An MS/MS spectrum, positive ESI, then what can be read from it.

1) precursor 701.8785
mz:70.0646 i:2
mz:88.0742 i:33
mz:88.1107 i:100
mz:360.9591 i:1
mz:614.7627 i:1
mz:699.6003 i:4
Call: Small ions: 88.1107 C5H14N+, 88.0742 C4H10NO+. RT = 20 s

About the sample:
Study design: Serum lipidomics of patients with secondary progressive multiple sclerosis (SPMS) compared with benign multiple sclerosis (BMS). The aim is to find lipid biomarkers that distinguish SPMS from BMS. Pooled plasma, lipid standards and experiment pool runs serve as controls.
Preparation in this study: Serum lipid extraction.
Run details: method: LC-QTOF positive mode; run type: pooled QC
Study: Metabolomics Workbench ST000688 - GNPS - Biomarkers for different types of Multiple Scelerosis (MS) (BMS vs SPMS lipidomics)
Keywords: Metabolomics Workbench, ST000688, MS analysis
